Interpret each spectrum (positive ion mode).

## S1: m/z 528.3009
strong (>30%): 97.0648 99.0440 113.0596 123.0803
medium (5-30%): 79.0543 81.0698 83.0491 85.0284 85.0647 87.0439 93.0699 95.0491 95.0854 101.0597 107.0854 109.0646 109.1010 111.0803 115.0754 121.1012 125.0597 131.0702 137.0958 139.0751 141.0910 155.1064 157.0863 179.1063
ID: Candidate ion formulas, none certain: C23H46NO12+ (score 0.82, explains 100%). Top candidate: [M+NH4]+ of C23H42O12. If C23H46NO12+: main product ions: 179.1063 C11H15O2+, 157.0863 C8H13O3+, 155.1064 C9H15O2+, 115.0754 C6H11O2+, 113.0596 C6H9O2+, 111.0803 C7H11O+, 109.1010 C8H13+, 109.0646 C7H9O+, 107.0854 C8H11+, 101.0597 C5H9O2+, 99.0440 C5H7O2+, 97.0648 C6H9O+, 95.0854 C7H11+, 95.0491 C6H7O+, 93.0699 C7H9+, 87.0439 C4H7O2+, 85.0647 C5H9O+, 85.0284 C4H5O2+, 83.0491 C5H7O+, 81.0698 C6H9+, 79.0543 C6H7+. Observed at 4.5 min.

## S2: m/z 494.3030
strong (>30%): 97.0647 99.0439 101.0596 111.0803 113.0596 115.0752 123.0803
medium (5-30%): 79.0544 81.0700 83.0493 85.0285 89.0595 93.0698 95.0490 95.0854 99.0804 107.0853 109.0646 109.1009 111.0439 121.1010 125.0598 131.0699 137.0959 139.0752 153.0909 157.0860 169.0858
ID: Low-mass fragments fit 157.0860 C8H13O3+, 115.0752 C6H11O2+, 113.0596 C6H9O2+, 111.0803 C7H11O+, 111.0439 C6H7O2+, 109.1009 C8H13+, 109.0646 C7H9O+, 107.0853 C8H11+, 101.0596 C5H9O2+, 99.0804 C6H11O+, 99.0439 C5H7O2+, 97.0647 C6H9O+, 95.0854 C7H11+, 95.0490 C6H7O+, 93.0698 C7H9+, 89.0595 C4H9O2+, 85.0285 C4H5O2+, 83.0493 C5H7O+, 81.0700 C6H9+, 79.0544 C6H7+. Candidate ion formulas, none certain: C27H45NO5P+ (score 0.34, explains 100%). Observed at 4.5 min.

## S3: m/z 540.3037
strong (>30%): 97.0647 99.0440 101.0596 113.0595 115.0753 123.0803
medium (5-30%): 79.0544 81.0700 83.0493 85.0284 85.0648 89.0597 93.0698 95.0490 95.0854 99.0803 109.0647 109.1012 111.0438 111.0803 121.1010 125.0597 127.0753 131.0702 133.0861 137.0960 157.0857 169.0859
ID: Low-mass fragments fit 157.0857 C8H13O3+, 133.0861 C6H13O3+, 115.0753 C6H11O2+, 113.0595 C6H9O2+, 111.0803 C7H11O+, 111.0438 C6H7O2+, 109.1012 C8H13+, 109.0647 C7H9O+, 101.0596 C5H9O2+, 99.0803 C6H11O+, 99.0440 C5H7O2+, 97.0647 C6H9O+, 95.0854 C7H11+, 95.0490 C6H7O+, 93.0698 C7H9+, 89.0597 C4H9O2+, 85.0648 C5H9O+, 85.0284 C4H5O2+, 83.0493 C5H7O+, 81.0700 C6H9+, 79.0544 C6H7+. Candidate ion formulas, none certain: C24H46NO12+ (score 0.21, explains 100%). Observed at 4.5 min.

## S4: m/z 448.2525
strong (>30%): 97.0648 [C6H9O+] 99.0440 [C5H7O2+] 101.0596 [C5H9O2+] 109.0648 [C7H9O+] 111.0803 [C7H11O+] 113.0596 [C6H9O2+] 115.0753 [C6H11O2+] 123.0803 169.0859
medium (5-30%): 81.0699 [C6H9+] 93.0698 [C7H9+] 95.0491 [C6H7O+] 95.0855 [C7H11+] 99.0804 [C6H11O+] 107.0854 [C8H11+] 109.1012 [C8H13+] 111.0440 [C6H7O2+] 121.1010 125.0597 125.0960 127.0753 131.0703 137.0961 139.0753 141.0909 153.0908 157.0857 [C8H13O3+] 179.1066 [C11H15O2+]
ID: Ion formula probably C21H38NO9+. This ion alone may not settle the call. (p = 0.76). Observed at 4.5 min.

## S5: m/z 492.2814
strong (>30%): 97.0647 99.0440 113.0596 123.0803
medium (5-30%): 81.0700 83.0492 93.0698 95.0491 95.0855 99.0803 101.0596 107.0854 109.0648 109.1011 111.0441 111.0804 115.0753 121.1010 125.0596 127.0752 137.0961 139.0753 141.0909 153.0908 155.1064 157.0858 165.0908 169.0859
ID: Candidate ion formulas, none certain: C23H42NO10+ (score 0.53, explains 100%); C24H46NO5S2+ (score 0.12, explains 100%). Top candidate: [M+NH4]+ of C23H38O10. If C23H42NO10+: fragment formulas: 165.0908 C10H13O2+, 157.0858 C8H13O3+, 155.1064 C9H15O2+, 115.0753 C6H11O2+, 113.0596 C6H9O2+, 111.0804 C7H11O+, 111.0441 C6H7O2+, 109.1011 C8H13+, 109.0648 C7H9O+, 107.0854 C8H11+, 101.0596 C5H9O2+, 99.0803 C6H11O+, 99.0440 C5H7O2+, 97.0647 C6H9O+, 95.0855 C7H11+, 95.0491 C6H7O+, 93.0698 C7H9+, 83.0492 C5H7O+, 81.0700 C6H9+. Observed at 4.5 min.

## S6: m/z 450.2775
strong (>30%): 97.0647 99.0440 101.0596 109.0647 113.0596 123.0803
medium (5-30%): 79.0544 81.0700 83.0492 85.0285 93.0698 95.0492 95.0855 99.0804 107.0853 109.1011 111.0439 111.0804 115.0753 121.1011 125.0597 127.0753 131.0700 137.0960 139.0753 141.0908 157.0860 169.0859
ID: Low-mass fragments fit 157.0860 C8H13O3+, 115.0753 C6H11O2+, 113.0596 C6H9O2+, 111.0804 C7H11O+, 111.0439 C6H7O2+, 109.1011 C8H13+, 109.0647 C7H9O+, 107.0853 C8H11+, 101.0596 C5H9O2+, 99.0804 C6H11O+, 99.0440 C5H7O2+, 97.0647 C6H9O+, 95.0855 C7H11+, 95.0492 C6H7O+, 93.0698 C7H9+, 85.0285 C4H5O2+, 83.0492 C5H7O+, 81.0700 C6H9+, 79.0544 C6H7+. Candidate ion formulas, none certain: C25H41NO4P+ (score 0.09, explains 100%). Observed at 4.5 min.

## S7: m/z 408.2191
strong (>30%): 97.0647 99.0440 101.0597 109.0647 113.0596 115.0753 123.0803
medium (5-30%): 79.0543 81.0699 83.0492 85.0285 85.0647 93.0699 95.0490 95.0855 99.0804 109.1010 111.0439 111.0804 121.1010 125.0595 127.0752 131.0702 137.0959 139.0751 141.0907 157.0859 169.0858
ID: Low-mass fragments fit 157.0859 C8H13O3+, 115.0753 C6H11O2+, 113.0596 C6H9O2+, 111.0804 C7H11O+, 111.0439 C6H7O2+, 109.1010 C8H13+, 109.0647 C7H9O+, 101.0597 C5H9O2+, 99.0804 C6H11O+, 99.0440 C5H7O2+, 97.0647 C6H9O+, 95.0855 C7H11+, 95.0490 C6H7O+, 93.0699 C7H9+, 85.0647 C5H9O+, 85.0285 C4H5O2+, 83.0492 C5H7O+, 81.0699 C6H9+, 79.0543 C6H7+. Candidate ion formulas, none certain: C22H34NO4S+ (score 0.35, explains 100%). Observed at 4.5 min.

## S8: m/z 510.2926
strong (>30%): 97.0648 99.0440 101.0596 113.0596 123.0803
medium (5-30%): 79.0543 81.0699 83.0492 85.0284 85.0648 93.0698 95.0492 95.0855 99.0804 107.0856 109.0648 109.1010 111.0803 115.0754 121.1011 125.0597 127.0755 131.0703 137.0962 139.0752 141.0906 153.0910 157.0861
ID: Low-mass fragments fit 157.0861 C8H13O3+, 115.0754 C6H11O2+, 113.0596 C6H9O2+, 111.0803 C7H11O+, 109.1010 C8H13+, 109.0648 C7H9O+, 107.0856 C8H11+, 101.0596 C5H9O2+, 99.0804 C6H11O+, 99.0440 C5H7O2+, 97.0648 C6H9O+, 95.0855 C7H11+, 95.0492 C6H7O+, 93.0698 C7H9+, 85.0648 C5H9O+, 85.0284 C4H5O2+, 83.0492 C5H7O+, 81.0699 C6H9+, 79.0543 C6H7+. Observed at 4.5 min.

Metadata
Instrument: Q Exactive
Run type: blank
Method: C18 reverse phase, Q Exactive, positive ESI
Title: Lab ETNP 2017 and 2018
Accession: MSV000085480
